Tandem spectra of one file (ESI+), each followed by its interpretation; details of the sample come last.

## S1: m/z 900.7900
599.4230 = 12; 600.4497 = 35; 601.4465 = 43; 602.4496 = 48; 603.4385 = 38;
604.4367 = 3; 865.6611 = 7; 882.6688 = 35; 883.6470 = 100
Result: Ion formula probably C57H104NO6+. The selected precursor is its M+2 isotope peak. It comes off at 1632 s.

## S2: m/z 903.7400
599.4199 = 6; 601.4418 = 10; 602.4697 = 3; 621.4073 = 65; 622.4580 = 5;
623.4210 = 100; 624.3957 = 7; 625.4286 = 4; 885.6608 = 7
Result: Ion formula C57H100NaO6+; adduct and structure open. A better scan would help confirm this. It comes off at 1634 s.

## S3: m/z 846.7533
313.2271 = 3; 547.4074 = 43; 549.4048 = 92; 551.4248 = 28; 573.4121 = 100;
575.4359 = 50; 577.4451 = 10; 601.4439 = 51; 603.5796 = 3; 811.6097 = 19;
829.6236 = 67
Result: Ion formula C53H100NO6+; adduct and structure open. A better scan would help confirm this. Much of the strong signal is not assigned to this ion. It comes off at 1636 s.

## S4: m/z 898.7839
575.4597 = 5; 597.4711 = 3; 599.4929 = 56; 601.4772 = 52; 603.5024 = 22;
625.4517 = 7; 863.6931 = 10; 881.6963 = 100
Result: Ion formula probably C57H104NO6+. It comes off at 1640 s.

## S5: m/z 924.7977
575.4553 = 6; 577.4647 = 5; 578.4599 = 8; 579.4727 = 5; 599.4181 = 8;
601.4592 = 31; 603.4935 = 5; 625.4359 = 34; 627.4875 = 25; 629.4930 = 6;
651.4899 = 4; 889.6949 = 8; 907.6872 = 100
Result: Ion formula C59H106NO6+; adduct and structure open. A better scan would help confirm this. Much of the strong signal is not assigned to this ion. It comes off at 1640 s.

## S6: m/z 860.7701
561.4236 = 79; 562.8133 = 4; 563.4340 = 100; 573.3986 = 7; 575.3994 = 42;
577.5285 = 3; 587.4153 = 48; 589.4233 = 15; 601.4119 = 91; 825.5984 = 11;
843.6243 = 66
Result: Ion formula probably C54H102NO6+. A better scan would help confirm this. Much of the strong signal is not assigned to this ion. It comes off at 1642 s.

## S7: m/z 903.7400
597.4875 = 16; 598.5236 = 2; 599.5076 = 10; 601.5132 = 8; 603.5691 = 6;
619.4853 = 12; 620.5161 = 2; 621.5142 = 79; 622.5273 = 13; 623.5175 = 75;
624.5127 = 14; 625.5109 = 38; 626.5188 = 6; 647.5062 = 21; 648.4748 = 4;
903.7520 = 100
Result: Ion formula C57H100NaO6+; adduct and structure open. A better scan would help confirm this. It comes off at 1642 s.

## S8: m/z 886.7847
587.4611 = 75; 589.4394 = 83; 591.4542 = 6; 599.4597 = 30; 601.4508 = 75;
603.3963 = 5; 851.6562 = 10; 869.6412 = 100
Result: Ion formula probably C56H104NO6+. Much of the strong signal is not assigned to this ion. It comes off at 1643 s.

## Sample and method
Organism or sample type: Homo sapiens
Mass spectrometer: LTQ Velos ETD
Study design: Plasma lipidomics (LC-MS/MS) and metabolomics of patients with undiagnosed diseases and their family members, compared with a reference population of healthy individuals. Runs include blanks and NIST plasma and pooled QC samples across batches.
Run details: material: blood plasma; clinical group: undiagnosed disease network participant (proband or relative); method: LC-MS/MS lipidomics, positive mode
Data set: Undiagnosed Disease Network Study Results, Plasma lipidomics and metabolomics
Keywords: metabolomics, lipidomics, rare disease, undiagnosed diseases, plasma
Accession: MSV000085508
